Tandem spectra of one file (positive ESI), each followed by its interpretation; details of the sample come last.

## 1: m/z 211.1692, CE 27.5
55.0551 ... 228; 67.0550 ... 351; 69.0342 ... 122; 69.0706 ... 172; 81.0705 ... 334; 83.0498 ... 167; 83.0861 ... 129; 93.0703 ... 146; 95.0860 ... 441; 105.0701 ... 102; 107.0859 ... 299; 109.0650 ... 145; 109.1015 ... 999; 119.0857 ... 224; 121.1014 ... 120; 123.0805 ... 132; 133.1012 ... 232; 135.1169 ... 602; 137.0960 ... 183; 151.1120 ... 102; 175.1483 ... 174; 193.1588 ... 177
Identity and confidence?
Ion C13H23O2+, likely [M+H]+ of C13H22O2; structure open. (p = 0.82).
Peak formulas, by exact mass: m/z 55.0551 C4H7+; m/z 67.0550 C5H7+; m/z 69.0342 C4H5O+; m/z 69.0706 C5H9+; m/z 81.0705 C6H9+; m/z 83.0498 C5H7O+; m/z 83.0861 C6H11+; m/z 93.0703 C7H9+; m/z 95.0860 C7H11+; m/z 105.0701 C8H9+; m/z 107.0859 C8H11+; m/z 109.0650 C7H9O+; m/z 109.1015 C8H13+; m/z 121.1014 C9H13+ loss of C4H10O2; m/z 123.0805 C8H11O+ loss of C5H12O; m/z 133.1012 C10H13+ loss of C3H10O2; m/z 135.1169 C10H15+ loss of C3H8O2; m/z 137.0960 C9H13O+ loss of C4H10O; m/z 151.1120 C10H15O+ loss of C3H8O; m/z 175.1483 C13H19+ loss of 2 H2O; m/z 193.1588 C13H21O+ loss of H2O

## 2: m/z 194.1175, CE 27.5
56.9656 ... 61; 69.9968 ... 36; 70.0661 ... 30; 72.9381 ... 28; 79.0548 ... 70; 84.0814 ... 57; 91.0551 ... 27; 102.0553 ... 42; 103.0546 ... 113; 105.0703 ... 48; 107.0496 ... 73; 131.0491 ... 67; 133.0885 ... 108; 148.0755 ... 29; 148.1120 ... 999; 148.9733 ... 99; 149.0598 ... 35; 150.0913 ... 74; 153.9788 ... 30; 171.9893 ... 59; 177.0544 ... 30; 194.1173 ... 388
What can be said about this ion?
Tentatively N,N-Dimethyl-phenylalanine, CN(C)C(Cc1ccccc1)C(=O)O (C11H15NO2, [M+H]+). Likely class: Carboxylic acids and derivatives. (p = 0.68).
Peak formulas, by exact mass: m/z 79.0548 C6H7+; m/z 84.0814 C5H10N+; m/z 102.0553 C4H8NO2+ loss of C7H8; m/z 103.0546 C8H7+ loss of C3H9NO2; m/z 105.0703 C8H9+ loss of C3H7NO2; m/z 107.0496 C7H7O+ loss of C4H9NO; m/z 131.0491 C9H7O+ loss of C2H9NO; m/z 148.1120 C10H14N+ loss of CH2O2; m/z 150.0913 C9H12NO+ loss of C2H4O; m/z 194.1173 precursor
Candidates for C11H15NO2 [M+H]+, with the chance of each: N,N-Dimethyl-phenylalanine, CN(C)C(Cc1ccccc1)C(=O)O: 68%; other: 32%

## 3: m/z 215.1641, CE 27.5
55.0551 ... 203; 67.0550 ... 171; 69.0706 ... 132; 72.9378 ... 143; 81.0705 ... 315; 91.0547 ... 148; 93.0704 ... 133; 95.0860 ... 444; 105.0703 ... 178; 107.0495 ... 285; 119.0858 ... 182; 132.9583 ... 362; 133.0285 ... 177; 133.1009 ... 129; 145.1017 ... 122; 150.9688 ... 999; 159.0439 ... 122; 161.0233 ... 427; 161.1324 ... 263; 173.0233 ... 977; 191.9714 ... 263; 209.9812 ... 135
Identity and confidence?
Ion C12H23O3+, likely [M+H]+ of C12H22O3; structure open.

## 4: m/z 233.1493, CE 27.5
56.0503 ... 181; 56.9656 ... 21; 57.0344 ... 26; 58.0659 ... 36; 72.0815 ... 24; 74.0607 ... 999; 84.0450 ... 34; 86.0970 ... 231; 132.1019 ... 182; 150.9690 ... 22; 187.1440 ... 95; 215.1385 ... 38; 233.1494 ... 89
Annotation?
Ion C10H21N2O4+, likely [M+H]+ of C10H20N2O4; structure open. (p = 0.99).
Peak formulas, by exact mass: m/z 56.0503 C3H6N+; m/z 74.0607 C3H8NO+; m/z 86.0970 C5H12N+; m/z 132.1019 C6H14NO2+; m/z 187.1440 C9H19N2O2+ loss of CH2O2; m/z 233.1494 precursor
Candidates for C10H20N2O4 [M+H]+, with the chance of each: Threonylleucine, CC(C)CC(NC(=O)C(N)C(C)O)C(=O)O: 30%; Thr-Ile, CCC(C)C(NC(=O)C(N)C(C)O)C(=O)O: 10%; other: 60%

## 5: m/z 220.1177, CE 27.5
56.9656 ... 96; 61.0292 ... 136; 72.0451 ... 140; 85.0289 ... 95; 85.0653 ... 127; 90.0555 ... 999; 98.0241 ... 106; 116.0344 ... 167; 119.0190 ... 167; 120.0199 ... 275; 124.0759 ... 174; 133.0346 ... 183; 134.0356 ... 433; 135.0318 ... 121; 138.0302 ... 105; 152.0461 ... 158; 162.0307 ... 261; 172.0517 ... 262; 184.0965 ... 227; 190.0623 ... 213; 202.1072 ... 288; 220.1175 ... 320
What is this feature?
Tentatively pantothenic acid, CC(C)(CO)C(O)C(=O)NCCC(=O)O (C9H17NO5, [M+H]+). (p = 0.58).
Peak formulas, by exact mass: m/z 61.0292 C2H5O2+; m/z 72.0451 C3H6NO+; m/z 85.0289 C4H5O2+; m/z 85.0653 C5H9O+; m/z 90.0555 C3H8NO2+; m/z 98.0241 C4H4NO2+; m/z 116.0344 C4H6NO3+; m/z 120.0199 C7H4O2+•; m/z 124.0759 C7H10NO+ loss of C2H8O4; m/z 134.0356 C8H6O2+•; m/z 152.0461 C8H8O3+•; m/z 184.0965 C9H14NO3+ loss of 2 H2O; m/z 202.1072 C9H16NO4+ loss of H2O; m/z 220.1175 precursor
Candidates for C9H17NO5 [M+H]+, with the chance of each: pantothenic acid, CC(C)(CO)C(O)C(=O)NCCC(=O)O: 58%; COC(=O)CNC(=O)C(O)C(C)(C)CO: 3%; other: 39%

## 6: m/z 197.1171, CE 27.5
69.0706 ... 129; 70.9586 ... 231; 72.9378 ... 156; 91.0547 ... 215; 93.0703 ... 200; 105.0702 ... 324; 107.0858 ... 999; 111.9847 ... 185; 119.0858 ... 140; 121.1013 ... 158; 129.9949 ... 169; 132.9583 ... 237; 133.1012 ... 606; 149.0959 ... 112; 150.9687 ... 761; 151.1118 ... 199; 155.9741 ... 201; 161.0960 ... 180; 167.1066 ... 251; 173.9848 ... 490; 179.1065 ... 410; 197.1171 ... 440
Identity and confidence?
Likely Loliolide, CC1(C)CC(O)CC2(C)OC(=O)C=C12 (C11H16O3, [M+H]+). (p = 0.72).
Peak formulas, by exact mass: m/z 69.0706 C5H9+; m/z 91.0547 C7H7+; m/z 93.0703 C7H9+; m/z 105.0702 C8H9+ loss of C3H8O3; m/z 107.0858 C8H11+ loss of C3H6O3; m/z 119.0858 C9H11+ loss of C2H6O3; m/z 121.1013 C9H13+ loss of C2H4O3; m/z 133.1012 C10H13+ loss of CH2O2 + H2O; m/z 149.0959 C10H13O+ loss of CH4O2; m/z 151.1118 C10H15O+ loss of CH2O2; m/z 161.0960 C11H13O+ loss of 2 H2O; m/z 167.1066 C10H15O2+ loss of CH2O; m/z 179.1065 C11H15O2+ loss of H2O; m/z 197.1171 precursor
Candidates for C11H16O3 [M+H]+, with the chance of each: Loliolide, CC1(C)CC(O)CC2(C)OC(=O)C=C12: 72%; CC1C2CC(C1CO)C1C(=O)OCC21: 5%; other: 23%

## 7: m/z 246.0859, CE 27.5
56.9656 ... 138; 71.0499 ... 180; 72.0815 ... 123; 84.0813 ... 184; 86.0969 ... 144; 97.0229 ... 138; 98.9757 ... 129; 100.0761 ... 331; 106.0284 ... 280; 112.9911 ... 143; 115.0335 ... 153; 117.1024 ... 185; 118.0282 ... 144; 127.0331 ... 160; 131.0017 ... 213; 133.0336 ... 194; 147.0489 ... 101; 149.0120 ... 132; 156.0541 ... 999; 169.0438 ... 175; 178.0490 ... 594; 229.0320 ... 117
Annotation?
Small ions: 106.0284 C6H4NO+, 100.0761 C5H10NO+, 84.0813 C5H10N+. Often a marker: 84.0813 (lysine or pipecolate immonium); isomers are possible.

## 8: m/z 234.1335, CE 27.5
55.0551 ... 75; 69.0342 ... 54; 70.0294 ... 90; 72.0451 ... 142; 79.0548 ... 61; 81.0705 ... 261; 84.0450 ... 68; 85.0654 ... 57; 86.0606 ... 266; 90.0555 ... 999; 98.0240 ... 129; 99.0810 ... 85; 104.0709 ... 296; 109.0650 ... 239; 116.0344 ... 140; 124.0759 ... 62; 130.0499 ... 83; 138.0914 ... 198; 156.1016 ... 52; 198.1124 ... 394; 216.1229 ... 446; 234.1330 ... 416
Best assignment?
Tentative composition C10H20NO5+. This spectrum alone may not be enough to confirm it. (p = 0.57).
Peak formulas, by exact mass: m/z 55.0551 C4H7+; m/z 69.0342 C4H5O+; m/z 70.0294 C3H4NO+; m/z 72.0451 C3H6NO+; m/z 79.0548 C6H7+; m/z 81.0705 C6H9+; m/z 84.0450 C4H6NO+; m/z 85.0654 C5H9O+; m/z 86.0606 C4H8NO+; m/z 90.0555 C3H8NO2+; m/z 98.0240 C4H4NO2+; m/z 99.0810 C6H11O+; m/z 104.0709 C4H10NO2+; m/z 109.0650 C7H9O+; m/z 116.0344 C4H6NO3+; m/z 124.0759 C7H10NO+; m/z 130.0499 C5H8NO3+; m/z 138.0914 C8H12NO+ loss of C2H8O4; m/z 156.1016 C8H14NO2+ loss of C2H6O3; m/z 198.1124 C10H16NO3+ loss of 2 H2O; m/z 216.1229 C10H18NO4+ loss of H2O; m/z 234.1330 precursor

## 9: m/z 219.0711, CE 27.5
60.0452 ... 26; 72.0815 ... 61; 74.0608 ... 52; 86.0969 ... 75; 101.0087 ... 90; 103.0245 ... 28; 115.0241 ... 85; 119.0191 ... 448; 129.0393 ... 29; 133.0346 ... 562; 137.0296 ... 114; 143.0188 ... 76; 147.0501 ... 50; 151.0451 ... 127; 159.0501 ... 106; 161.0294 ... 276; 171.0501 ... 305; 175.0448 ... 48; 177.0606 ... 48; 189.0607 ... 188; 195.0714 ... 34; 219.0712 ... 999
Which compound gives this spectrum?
Mass differences fit CH2O to 189.0607, C2H4O2 to 159.0501.

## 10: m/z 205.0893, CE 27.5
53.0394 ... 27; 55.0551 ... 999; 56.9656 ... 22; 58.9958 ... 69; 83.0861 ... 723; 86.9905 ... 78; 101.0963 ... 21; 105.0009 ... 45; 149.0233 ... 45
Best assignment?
Tentative composition C9H17O3S+. (p = 0.75).
Peak formulas, by exact mass: m/z 55.0551 C4H7+; m/z 58.9958 C2H3S+; m/z 83.0861 C6H11+; m/z 86.9905 C3H3OS+; m/z 105.0009 C3H5O2S+
Candidates for C9H16O3S [M+H]+, with the chance of each: 6-hydroxyhexyl 2-sulfanylprop-2-enoate, C=C(S)C(=O)OCCCCCCO: 24%; other: 76%

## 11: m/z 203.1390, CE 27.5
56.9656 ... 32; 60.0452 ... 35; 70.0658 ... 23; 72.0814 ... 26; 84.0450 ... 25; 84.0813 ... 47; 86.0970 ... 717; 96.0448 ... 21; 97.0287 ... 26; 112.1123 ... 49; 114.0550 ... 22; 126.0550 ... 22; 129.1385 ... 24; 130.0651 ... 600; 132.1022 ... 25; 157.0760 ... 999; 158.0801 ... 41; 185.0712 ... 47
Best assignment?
The ion is C9H19N2O3+. Some main peaks are unassigned, so the spectrum may be mixed.

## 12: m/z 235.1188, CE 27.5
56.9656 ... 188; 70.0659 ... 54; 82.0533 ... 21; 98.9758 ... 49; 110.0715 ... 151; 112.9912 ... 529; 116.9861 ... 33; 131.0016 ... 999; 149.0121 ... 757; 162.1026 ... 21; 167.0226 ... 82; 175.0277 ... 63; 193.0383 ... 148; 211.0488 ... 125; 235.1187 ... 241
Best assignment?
Tentative composition C11H15N4O2+. This spectrum alone may not be enough to confirm it. Some main peaks are unassigned, so the spectrum may be mixed.

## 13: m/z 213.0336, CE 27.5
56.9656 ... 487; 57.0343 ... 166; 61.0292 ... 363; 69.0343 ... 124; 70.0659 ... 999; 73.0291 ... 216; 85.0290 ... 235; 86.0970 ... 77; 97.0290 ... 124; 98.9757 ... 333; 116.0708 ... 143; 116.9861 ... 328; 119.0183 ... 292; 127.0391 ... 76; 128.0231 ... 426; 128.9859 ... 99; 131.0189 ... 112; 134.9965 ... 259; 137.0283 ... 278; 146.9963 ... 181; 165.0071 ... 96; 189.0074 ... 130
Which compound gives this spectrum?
Small ions: 127.0391 C6H7O3+, 97.0290 C5H5O2+, 85.0290 C4H5O2+.

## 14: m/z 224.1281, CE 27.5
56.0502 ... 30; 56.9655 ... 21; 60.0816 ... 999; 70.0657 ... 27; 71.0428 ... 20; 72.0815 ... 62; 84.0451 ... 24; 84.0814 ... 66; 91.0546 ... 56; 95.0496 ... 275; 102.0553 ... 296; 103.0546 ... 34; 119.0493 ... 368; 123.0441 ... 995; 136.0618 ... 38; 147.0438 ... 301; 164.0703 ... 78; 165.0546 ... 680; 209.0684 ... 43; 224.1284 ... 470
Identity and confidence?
Likely tyrosine betaine, C[N+](C)(C)C(Cc1ccc(O)cc1)C(=O)O (C12H18NO3, [M]+). (p = 0.74).
Peak formulas, by exact mass: m/z 60.0816 C3H10N+ protonated trimethylamine; m/z 72.0815 C4H10N+; m/z 84.0814 C5H10N+; m/z 91.0546 C7H7+ benzyl/tropylium; m/z 95.0496 C6H7O+ (piece *c1ccc(O)cc1); m/z 102.0553 C4H8NO2+; m/z 119.0493 C8H7O+; m/z 123.0441 C7H7O2+; m/z 147.0438 C9H7O2+ loss of C3H11NO; m/z 164.0703 C9H10NO2+ loss of C3H8O; m/z 165.0546 C9H9O3+ (piece *C(Cc1ccc(O)cc1)C(=O)O); m/z 224.1284 precursor
Candidates for C12H18NO3 [M]+, with the chance of each: tyrosine betaine, C[N+](C)(C)C(Cc1ccc(O)cc1)C(=O)O: 74%; other: 26%

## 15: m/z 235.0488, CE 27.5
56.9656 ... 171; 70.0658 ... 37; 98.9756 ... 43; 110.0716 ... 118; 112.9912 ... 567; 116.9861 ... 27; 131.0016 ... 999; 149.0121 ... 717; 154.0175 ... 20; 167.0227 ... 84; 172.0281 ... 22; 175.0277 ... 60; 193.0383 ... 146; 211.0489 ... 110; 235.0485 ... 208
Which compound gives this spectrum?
Likely calcium adduct ion: CaC7H15O6+. (p = 0.90).

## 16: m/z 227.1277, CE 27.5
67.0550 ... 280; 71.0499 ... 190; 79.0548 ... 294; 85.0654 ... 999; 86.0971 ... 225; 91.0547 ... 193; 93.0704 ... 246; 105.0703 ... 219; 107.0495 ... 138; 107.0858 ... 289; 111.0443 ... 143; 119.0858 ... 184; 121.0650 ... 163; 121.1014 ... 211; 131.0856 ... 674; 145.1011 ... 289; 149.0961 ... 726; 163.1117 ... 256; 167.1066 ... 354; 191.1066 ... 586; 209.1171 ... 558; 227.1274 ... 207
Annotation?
Mass differences fit H2O to 209.1171, 2 H2O to 191.1066, C2H4O2 to 167.1066, CH2O2 + H2O to 163.1117. Small ions: 163.1117 C11H15O+, 149.0961 C10H13O+, 121.1014 C9H13+, 121.0650 C8H9O+, 119.0858 C9H11+, 111.0443 C6H7O2+, 107.0858 C8H11+, 107.0495 C7H7O+, 105.0703 C8H9+, 93.0704 C7H9+, 91.0547 C7H7+, 85.0654 C5H9O+. Often a marker: 91.0547 (benzyl or tropylium); isomers are possible.

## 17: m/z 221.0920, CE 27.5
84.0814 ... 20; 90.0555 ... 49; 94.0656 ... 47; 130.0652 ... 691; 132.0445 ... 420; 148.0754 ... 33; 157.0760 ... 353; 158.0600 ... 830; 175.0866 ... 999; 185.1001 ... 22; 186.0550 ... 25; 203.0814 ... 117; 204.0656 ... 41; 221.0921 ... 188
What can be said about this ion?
Tentatively Oxindolylalanine, NC(CC1C(=O)Nc2ccccc21)C(=O)O (C11H12N2O3, [M+H]+). (p = 0.63).
Peak formulas, by exact mass: m/z 90.0555 C3H8NO2+; m/z 94.0656 C6H8N+; m/z 130.0652 C9H8N+ loss of C2H5NO3; m/z 132.0445 C8H6NO+ loss of C3H7NO2; m/z 157.0760 C10H9N2+ loss of CH2O2 + H2O; m/z 158.0600 C10H8NO+ loss of CH5NO2; m/z 175.0866 C10H11N2O+ loss of CH2O2; m/z 203.0814 C11H11N2O2+ loss of H2O; m/z 204.0656 C11H10NO3+ loss of NH3; m/z 221.0921 precursor
Candidates for C11H12N2O3 [M+H]+, with the chance of each: Oxindolylalanine, NC(CC1C(=O)Nc2ccccc21)C(=O)O: 63%; O=C(O)C1CC2c3ccccc3NOC2N1: 4%; 2-(3-amino-2-oxo-3,4-dihydro-1H-quinolin-4-yl)acetic acid, NC1C(=O)Nc2ccccc2C1CC(=O)O: 4%; O=C(O)C1CC2(O)c3ccccc3NC2N1: 3%; other: 26%

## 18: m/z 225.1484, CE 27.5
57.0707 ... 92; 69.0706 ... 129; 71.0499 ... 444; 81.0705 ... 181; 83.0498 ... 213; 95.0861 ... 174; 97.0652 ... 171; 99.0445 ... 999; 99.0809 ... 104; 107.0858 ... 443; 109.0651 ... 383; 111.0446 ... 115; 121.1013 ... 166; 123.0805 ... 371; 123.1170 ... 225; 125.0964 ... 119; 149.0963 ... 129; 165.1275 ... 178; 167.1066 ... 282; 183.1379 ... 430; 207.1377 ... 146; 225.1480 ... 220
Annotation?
Ion C13H21O3+, likely [M+H]+ of C13H20O3; structure open. (p = 0.83).
Peak formulas, by exact mass: m/z 57.0707 C4H9+; m/z 69.0706 C5H9+; m/z 71.0499 C4H7O+; m/z 81.0705 C6H9+; m/z 83.0498 C5H7O+; m/z 95.0861 C7H11+; m/z 97.0652 C6H9O+; m/z 99.0445 C5H7O2+; m/z 99.0809 C6H11O+; m/z 107.0858 C8H11+; m/z 109.0651 C7H9O+; m/z 111.0446 C6H7O2+; m/z 121.1013 C9H13+; m/z 123.0805 C8H11O+; m/z 123.1170 C9H15+; m/z 125.0964 C8H13O+; m/z 149.0963 C10H13O+ loss of C3H8O2; m/z 165.1275 C11H17O+ loss of C2H4O2; m/z 167.1066 C10H15O2+ loss of C3H6O; m/z 183.1379 C11H19O2+ loss of C2H2O; m/z 207.1377 C13H19O2+ loss of H2O; m/z 225.1480 precursor

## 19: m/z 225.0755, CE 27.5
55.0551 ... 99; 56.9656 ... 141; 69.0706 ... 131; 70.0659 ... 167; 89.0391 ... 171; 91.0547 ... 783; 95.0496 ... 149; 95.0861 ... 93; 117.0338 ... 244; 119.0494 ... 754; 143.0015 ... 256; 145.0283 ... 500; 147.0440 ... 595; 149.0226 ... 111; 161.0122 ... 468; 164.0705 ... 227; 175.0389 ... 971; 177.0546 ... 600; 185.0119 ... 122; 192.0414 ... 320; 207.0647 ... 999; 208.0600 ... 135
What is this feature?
Mass differences fit H2O to 207.0647. Small ions: 95.0861 C7H11+, 95.0496 C6H7O+, 91.0547 C7H7+, 89.0391 C7H5+. Often a marker: 91.0547 (benzyl or tropylium); isomers are possible.

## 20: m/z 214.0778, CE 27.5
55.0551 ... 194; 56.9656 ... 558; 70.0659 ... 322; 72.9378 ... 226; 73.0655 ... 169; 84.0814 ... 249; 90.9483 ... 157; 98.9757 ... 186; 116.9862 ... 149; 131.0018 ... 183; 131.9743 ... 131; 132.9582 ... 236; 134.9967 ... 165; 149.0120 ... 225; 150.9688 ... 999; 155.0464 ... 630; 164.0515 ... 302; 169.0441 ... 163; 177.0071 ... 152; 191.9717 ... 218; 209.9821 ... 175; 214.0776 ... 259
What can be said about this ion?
No confident match or formula.

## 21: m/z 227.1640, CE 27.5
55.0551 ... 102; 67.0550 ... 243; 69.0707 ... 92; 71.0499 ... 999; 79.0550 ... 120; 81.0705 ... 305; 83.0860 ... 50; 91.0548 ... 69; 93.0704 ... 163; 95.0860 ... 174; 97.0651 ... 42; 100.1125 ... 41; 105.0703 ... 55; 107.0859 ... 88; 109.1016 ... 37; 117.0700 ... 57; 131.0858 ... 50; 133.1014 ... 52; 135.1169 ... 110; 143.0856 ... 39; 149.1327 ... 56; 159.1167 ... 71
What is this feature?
Tentatively the lipid FA 12:2;O methyl ester (C13H22O3, [M+H]+). (p = 0.58).
Peak formulas, by exact mass: m/z 55.0551 C4H7+; m/z 67.0550 C5H7+; m/z 69.0707 C5H9+; m/z 71.0499 C4H7O+; m/z 79.0550 C6H7+; m/z 81.0705 C6H9+; m/z 83.0860 C6H11+; m/z 91.0548 C7H7+; m/z 93.0704 C7H9+; m/z 95.0860 C7H11+; m/z 97.0651 C6H9O+; m/z 105.0703 C8H9+; m/z 107.0859 C8H11+; m/z 117.0700 C9H9+; m/z 131.0858 C10H11+ loss of C3H12O3; m/z 133.1014 C10H13+ loss of C3H10O3; m/z 135.1169 C10H15+ loss of C3H8O3; m/z 149.1327 C11H17+ loss of C2H6O3; m/z 159.1167 C12H15+ loss of CH8O3

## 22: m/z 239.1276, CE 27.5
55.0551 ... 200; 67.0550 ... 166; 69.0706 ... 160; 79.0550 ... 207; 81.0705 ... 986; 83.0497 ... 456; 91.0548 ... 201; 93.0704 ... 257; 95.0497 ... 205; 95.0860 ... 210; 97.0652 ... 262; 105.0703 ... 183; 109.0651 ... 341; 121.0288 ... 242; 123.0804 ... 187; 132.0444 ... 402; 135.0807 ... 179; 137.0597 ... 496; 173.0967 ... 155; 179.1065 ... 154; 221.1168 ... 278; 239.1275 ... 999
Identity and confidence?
Mass differences fit H2O to 221.1168, C2H4O2 to 179.1065, C6H10O4 to 93.0704. Small ions: 135.0807 C9H11O+, 123.0804 C8H11O+, 109.0651 C7H9O+, 105.0703 C8H9+, 97.0652 C6H9O+, 95.0860 C7H11+, 95.0497 C6H7O+, 93.0704 C7H9+, 91.0548 C7H7+. Often a marker: 91.0548 (benzyl or tropylium); isomers are possible.

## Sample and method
Organism listed for the study: Vachellia farnesiana
Mass spectrometer: Q Exactive
Study: Reference metabolome of Vachellia farnesiana, several tissues, redundant spectra removed
